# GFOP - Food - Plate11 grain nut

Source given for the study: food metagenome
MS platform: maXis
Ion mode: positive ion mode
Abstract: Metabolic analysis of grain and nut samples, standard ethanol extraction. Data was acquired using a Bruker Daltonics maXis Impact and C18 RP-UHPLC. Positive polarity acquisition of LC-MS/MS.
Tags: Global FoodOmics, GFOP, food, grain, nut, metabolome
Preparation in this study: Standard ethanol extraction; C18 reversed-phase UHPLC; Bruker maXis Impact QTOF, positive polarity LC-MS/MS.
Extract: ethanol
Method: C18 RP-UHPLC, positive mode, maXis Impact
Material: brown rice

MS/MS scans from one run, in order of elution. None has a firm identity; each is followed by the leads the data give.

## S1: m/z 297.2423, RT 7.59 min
79.0558 = 12.6
81.0707 = 43.3 C6H9+
83.0869 = 22.0
91.0560 = 19.3
93.0705 = 35.5 C7H9+
95.0861 = 61.2 C7H11+
97.0652 = 13.9 C6H9O+
97.1017 = 23.1 C7H13+
99.0816 = 21.2 C6H11O+ (C12H22O2 lost)
105.0699 = 24.1 C8H9+ (C10H24O3 lost)
107.0855 = 32.8 C8H11+ (C10H22O3 lost)
109.1014 = 38.6 C8H13+ (C10H20O3 lost)
119.0850 = 23.0 C9H11+ (C9H22O3 lost)
121.1013 = 24.7 C9H13+ (C9H20O3 lost)
125.0960 = 28.9 C8H13O+ (C10H20O2 lost)
135.1156 = 28.4
147.1171 = 62.1 C11H15+ (C7H18O3 lost)
149.1304 = 12.1
153.1275 = 18.5 C10H17O+ (C8H16O2 lost)
163.1129 = 12.8 C11H15O+ (C7H18O2 lost)
165.1272 = 12.3 C11H17O+ (C7H16O2 lost)
167.1422 = 13.1
169.1231 = 27.3 C10H17O2+ (C8H16O lost)
169.1578 = 23.8
183.1370 = 100.0
251.2386 = 17.9 C17H31O+ (CH2O2 lost)
261.2187 = 13.2
279.2335 = 16.3 C18H31O2+ (H2O lost)
-> Tentative composition C18H33O3+. Possibly formed in the source. Estimated probability 0.75.

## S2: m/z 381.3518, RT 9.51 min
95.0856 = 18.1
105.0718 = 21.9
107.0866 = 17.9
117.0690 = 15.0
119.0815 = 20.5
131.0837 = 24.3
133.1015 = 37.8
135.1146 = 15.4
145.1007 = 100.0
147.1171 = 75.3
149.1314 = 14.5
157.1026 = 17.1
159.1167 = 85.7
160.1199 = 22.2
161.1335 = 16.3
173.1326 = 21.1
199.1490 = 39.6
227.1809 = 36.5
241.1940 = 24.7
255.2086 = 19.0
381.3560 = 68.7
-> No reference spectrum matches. Formula candidates: C28H45+, score 0.76. If C28H45+: fragment formulas: 241.1940 C18H25+, 227.1809 C17H23+, 199.1490 C15H19+, 173.1326 C13H17+, 161.1335 C12H17+, 159.1167 C12H15+, 157.1026 C12H13+, 147.1171 C11H15+, 145.1007 C11H13+, 133.1015 C10H13+, 107.0866 C8H11+, 95.0856 C7H11+.

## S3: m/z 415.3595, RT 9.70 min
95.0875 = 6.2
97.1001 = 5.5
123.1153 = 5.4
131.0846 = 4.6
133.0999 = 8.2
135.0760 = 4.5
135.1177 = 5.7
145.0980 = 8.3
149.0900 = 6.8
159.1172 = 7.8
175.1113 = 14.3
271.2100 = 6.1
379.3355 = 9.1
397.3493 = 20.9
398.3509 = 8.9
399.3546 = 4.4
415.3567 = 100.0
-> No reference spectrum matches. Formula candidates: C28H47O2+, score 0.67. If C28H47O2+: fragments: 397.3493 C28H45O+, 379.3355 C28H43+, 175.1113 C12H15O+, 159.1172 C12H15+, 135.1177 C10H15+. Losses from the precursor: H2O to 397.3493.

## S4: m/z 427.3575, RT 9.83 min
81.0694 = 2.8 C6H9+
83.0867 = 22.5 C6H11+
95.0851 = 2.4 C7H11+
97.1027 = 6.8
107.0868 = 4.8 C8H11+
109.1016 = 14.1 C8H13+
121.1010 = 2.4 C9H13+
123.1163 = 2.6 C9H15+
133.1015 = 2.8 C10H13+
135.1151 = 4.4
139.1496 = 2.4
147.1145 = 3.6
149.1344 = 4.6
157.1005 = 4.1 C12H13+
159.1166 = 6.6 C12H15+
161.1327 = 4.0 C12H17+
171.1185 = 2.3
175.1133 = 7.2 C12H15O+
199.1487 = 3.3 C15H19+
253.1939 = 3.9
269.1926 = 3.2
271.2032 = 3.1
289.2159 = 2.8 C19H29O2+ (C10H18 lost)
367.3048 = 2.6
391.3383 = 2.9 C29H43+ (2 H2O lost)
409.3460 = 21.4 C29H45O+ (H2O lost)
410.3563 = 4.9 C29H46O+•
427.3556 = 100.0 C29H47O2+ (precursor)
-> Ion C29H47O2+, likely [M+H]+ of C29H46O2; structure open. Estimated probability 0.76.

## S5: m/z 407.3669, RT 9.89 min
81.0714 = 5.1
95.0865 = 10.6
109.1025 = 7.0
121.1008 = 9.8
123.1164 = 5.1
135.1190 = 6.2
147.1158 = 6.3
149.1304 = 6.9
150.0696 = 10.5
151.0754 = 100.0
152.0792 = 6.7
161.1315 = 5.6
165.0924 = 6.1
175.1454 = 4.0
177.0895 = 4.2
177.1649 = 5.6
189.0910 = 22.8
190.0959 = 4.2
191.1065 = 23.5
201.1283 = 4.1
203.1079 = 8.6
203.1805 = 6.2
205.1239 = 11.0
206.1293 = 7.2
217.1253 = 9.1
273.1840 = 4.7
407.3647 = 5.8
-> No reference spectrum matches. Formula: undetermined. By mass alone: 165.0924 C10H13O2+, 123.1164 C9H15+, 121.1008 C9H13+, 95.0865 C7H11+.

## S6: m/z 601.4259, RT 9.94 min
95.0840 = 5.3
109.1019 = 7.7 C8H13+
119.0856 = 5.6 C9H11+
121.1019 = 7.6 C9H13+
123.1169 = 4.2 C9H15+
135.1159 = 10.0
145.0282 = 14.2 C9H5O2+
147.1167 = 7.5 C11H15+
149.1310 = 7.7
161.1326 = 4.6 C12H17+
163.1497 = 7.7
175.1460 = 4.4
177.0545 = 100.0 C10H9O3+
178.0578 = 12.8
187.1468 = 9.1
189.1655 = 5.4
195.0657 = 7.1 C10H11O4+
201.1675 = 5.7
219.2120 = 4.9 C16H27+
269.2262 = 5.1 C20H29+
297.2577 = 4.8 C22H33+
407.3687 = 31.9 C30H47+ (C10H10O4 lost)
408.3696 = 8.6
-> The ion is C40H57O4+. A better scan would help confirm this. Estimated probability 0.94.

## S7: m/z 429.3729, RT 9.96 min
81.0708 = 3.1 C6H9+
95.0864 = 5.7 C7H11+
107.0862 = 2.7 C8H11+
109.1020 = 4.6 C8H13+
123.1165 = 2.6 C9H15+
125.0592 = 2.3 C7H9O2+
133.1014 = 2.7 C10H13+
135.1173 = 4.7 C10H15+
137.1313 = 2.2
145.1013 = 4.5 C11H13+
147.1159 = 5.3
149.0957 = 3.1 C10H13O+
149.1316 = 3.1
157.1014 = 4.2 C12H13+
159.1164 = 7.7 C12H15+
161.0947 = 3.2
163.1120 = 2.6 C11H15O+
173.1318 = 4.0 C13H17+
175.1112 = 12.9 C12H15O+
197.1312 = 2.5
201.1277 = 2.2 C14H17O+
253.1961 = 3.6
369.3181 = 2.2 C26H41O+ (C3H8O lost)
393.3532 = 9.3 C29H45+ (2 H2O lost)
394.3538 = 2.6
411.3629 = 21.6 C29H47O+ (H2O lost)
412.3660 = 7.8
429.3732 = 100.0 C29H49O2+ (precursor)
-> Tentatively CCC(CCC(C)C1CCC2C3C(=O)C=C4CC(O)CCC4(C)C3CCC12C)C(C)C or a related isomer (C29H48O2, [M+H]+). Likely class: Steroids and steroid derivatives. Estimated probability 0.51.
Chance of each structure for C29H48O2 [M+H]+: CCC(CCC(C)C1CCC2C3C(=O)C=C4CC(O)CCC4(C)C3CCC12C)C(C)C 35%; CCC(CCC(C)C1CCC2C3C(C=O)=C4CC(O)CCC4(C)C3CCC12C)C(C)C 7%; Stigmastane-3,6-dione, CCC(CCC(C)C1CCC2C3CC(=O)C4CC(=O)CCC4(C)C3CCC12C)C(C)C 5%; none of these 53%

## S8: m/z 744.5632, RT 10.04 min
244.2277 = 10.6 C14H30NO2+
306.3146 = 17.7 C21H40N+
324.3264 = 21.7 C21H42NO+
325.3293 = 6.5
342.3358 = 4.6 C21H44NO2+
532.5080 = 10.6 C35H66NO2+
550.5204 = 100.0 C35H68NO3+ (C6H10O7 lost)
551.5221 = 40.6
552.5255 = 6.1
568.5314 = 26.8 C35H70NO4+ (C6H8O6 lost)
569.5345 = 7.1
-> Ion C41H78NO10+, likely [M+H]+ of C41H77NO10; structure open. Estimated probability 0.89.
Chance of each structure for C41H77NO10 [M+H]+: CCCCCCCCCCCCC(O)C(=O)NC(COC1OC(C(=O)O)C(O)C(O)C1O)C(O)CCCCCCCCCC1CC1CCCCCC 49%; none of these 51%

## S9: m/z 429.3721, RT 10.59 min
135.0793 = 5.4
137.0932 = 7.3
139.0758 = 4.9 C8H11O2+
149.0950 = 14.7
163.1102 = 13.2
165.0907 = 100.0 C10H13O2+
166.0950 = 9.8
177.0909 = 19.0 C11H13O2+
177.1284 = 4.4 C12H17O+
191.1057 = 10.7
203.1085 = 4.0
205.1226 = 14.7 C13H17O2+
215.1401 = 5.9
219.1375 = 8.2 C14H19O2+
233.1513 = 7.2
275.1960 = 4.2
429.3742 = 17.0 C29H49O2+ (precursor)
-> The ion is C29H49O2+. Likely class: Prenol lipids. A better scan would help confirm this. Estimated probability 0.94.
Chance of each structure for C29H48O2 [M+H]+: C=C(C)CCCC(C)CCCC(C)CCCC1(C)CCc2c(C)c(O)c(C)c(C)c2O1 30%; C=C(C)C(CCC(C)CCCC(C)C)CCC1(C)CCc2c(C)c(O)c(C)c(C)c2O1 3%; none of these 67%

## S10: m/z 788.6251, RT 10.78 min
245.2296 = 5.1
262.2544 = 24.9 C18H32N+
263.2389 = 7.1 C18H31O+
280.2633 = 33.8 C18H34NO+
281.2707 = 4.8
298.2744 = 18.3 C18H36NO2+
299.2731 = 4.9 C22H35+
328.3172 = 6.7
572.5394 = 5.6
590.5483 = 11.9 C38H72NO3+ (C6H14O7 lost)
591.5546 = 7.0 C42H71O+ (C2H15NO9 lost)
608.5626 = 100.0 C38H74NO4+ (C6H12O6 lost)
609.5620 = 41.1 C42H73O2+ (C2H13NO8 lost)
610.5667 = 9.9
626.5714 = 45.6 C38H76NO5+ (C6H10O5 lost)
627.5761 = 22.3
628.5780 = 5.1
664.6231 = 4.1 C42H82NO4+ (C2H4O6 lost)
785.5049 = 12.5
786.0137 = 7.7
786.5148 = 9.8
787.0375 = 6.4
-> A weak lead: HexCer 38:1;O4, C44H85NO10, [M+H]+. Estimated probability 0.62.

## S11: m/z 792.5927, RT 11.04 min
262.2506 = 0.5 C16H33NNa+
337.2721 = 2.1 C19H38NaO3+
339.2896 = 2.0
601.5157 = 1.1 C37H70NaO4+ (C7H13NO5 lost)
664.5940 = 0.5
792.5967 = 100.0 C44H83NNaO9+ (precursor)
-> Likely the lipid HexCer 38:2;O3 (C44H83NO9, [M+Na]+). Another ion of the same compound would help confirm this. Estimated probability 0.87.

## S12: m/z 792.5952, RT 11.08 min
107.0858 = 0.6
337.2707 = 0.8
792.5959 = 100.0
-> Tentative composition C46H83NO7P+. A better scan would help confirm this.

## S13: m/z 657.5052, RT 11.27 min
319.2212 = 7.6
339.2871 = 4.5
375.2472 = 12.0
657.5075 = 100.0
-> The ion is C39H70NaO6+. A better scan would help confirm this.

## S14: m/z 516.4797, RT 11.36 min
121.0646 = 100.0 C8H9O+
122.0686 = 11.1
138.0919 = 29.1 C8H12NO+
516.4794 = 45.4 C34H62NO2+ (precursor)
-> Tentatively N-[2-(4-hydroxyphenyl)ethyl]hexacosanamide, CCCCCCCCCCCCCCCCCCCCCCCCCC(=O)NCCc1ccc(O)cc1 or a related isomer (C34H61NO2, [M+H]+). Estimated probability 0.57.
Chance of each structure for C34H61NO2 [M+H]+: N-[2-(4-hydroxyphenyl)ethyl]hexacosanamide, CCCCCCCCCCCCCCCCCCCCCCCCCC(=O)NCCc1ccc(O)cc1 57%; none of these 43%

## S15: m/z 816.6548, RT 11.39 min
148.9965 = 4.8
262.2547 = 19.9 C18H32N+
263.2381 = 6.1 C18H31O+
280.2650 = 34.0 C18H34NO+
281.2639 = 5.1
298.2727 = 13.2
299.2755 = 5.4
316.2898 = 4.5
356.3539 = 7.3 C22H46NO2+
533.2681 = 4.2
559.2761 = 4.2
618.5828 = 16.5 C40H76NO3+ (C6H14O7 lost)
619.5785 = 5.4
636.5933 = 100.0 C40H78NO4+ (C6H12O6 lost)
637.5944 = 36.5
638.5985 = 8.5
654.6025 = 52.0 C40H80NO5+ (C6H10O5 lost)
655.6042 = 25.1
656.6052 = 4.6
814.5364 = 21.5
815.0367 = 25.7
-> A weak lead: HexCer 40:1;O4, C46H89NO10, [M+H]+. Estimated probability 0.66.

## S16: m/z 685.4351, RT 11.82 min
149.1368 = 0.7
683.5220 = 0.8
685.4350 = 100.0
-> The ion is C42H63NaO4P+. Another ion of the same compound would help confirm this.

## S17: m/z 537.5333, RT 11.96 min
281.2958 = 16.4 C18H37N2+
282.2792 = 100.0 C18H36NO+
283.2816 = 23.8
299.3047 = 20.6 C18H39N2O+
300.3079 = 6.9
535.3215 = 5.9
-> Tentatively N-[2-(hexadecanoylamino)ethyl]hexadecanamide, CCCCCCCCCCCCCCCC(=O)NCCNC(=O)CCCCCCCCCCCCCCC or a related isomer (C34H68N2O2, [M+H]+). Likely class: Fatty Acyls. Estimated probability 0.65.
Chance of each structure for C34H68N2O2 [M+H]+: N-[2-(hexadecanoylamino)ethyl]hexadecanamide, CCCCCCCCCCCCCCCC(=O)NCCNC(=O)CCCCCCCCCCCCCCC 65%; none of these 35%

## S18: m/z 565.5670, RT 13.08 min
281.2962 = 15.3 C18H37N2+
282.2793 = 97.4 C18H36NO+
283.2831 = 19.3
299.3047 = 30.4 C18H39N2O+
300.3082 = 7.0
309.3257 = 19.7 C20H41N2+
310.3103 = 100.0 C20H40NO+
311.3119 = 20.8
312.3180 = 4.6
327.3372 = 27.5 C20H43N2O+
565.5699 = 9.6 C36H73N2O2+ (precursor)
-> [M+H]+ of C36H72N2O2; probably N-[2-(hexadecanoylamino)ethyl]octadecanamide, CCCCCCCCCCCCCCCCCC(=O)NCCNC(=O)CCCCCCCCCCCCCCC or a near isomer. Likely class: Fatty Acyls. Estimated probability 0.73.
Chance of each structure for C36H72N2O2 [M+H]+: N-[2-(hexadecanoylamino)ethyl]octadecanamide, CCCCCCCCCCCCCCCCCC(=O)NCCNC(=O)CCCCCCCCCCCCCCC 73%; none of these 27%

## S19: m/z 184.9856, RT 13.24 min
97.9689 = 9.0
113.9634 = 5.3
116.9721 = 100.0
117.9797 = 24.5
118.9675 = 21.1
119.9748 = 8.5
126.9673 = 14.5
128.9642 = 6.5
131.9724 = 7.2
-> Reads as inorganic or metal-containing ion. Estimated probability 0.80.

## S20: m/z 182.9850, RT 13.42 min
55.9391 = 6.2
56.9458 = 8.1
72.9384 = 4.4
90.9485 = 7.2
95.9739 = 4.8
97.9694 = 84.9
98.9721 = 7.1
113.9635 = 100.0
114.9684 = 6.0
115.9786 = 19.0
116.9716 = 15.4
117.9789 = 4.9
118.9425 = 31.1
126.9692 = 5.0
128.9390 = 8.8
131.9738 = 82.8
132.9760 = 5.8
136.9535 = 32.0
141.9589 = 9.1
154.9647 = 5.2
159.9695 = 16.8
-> Reads as inorganic or metal-containing ion. Estimated probability 0.80.
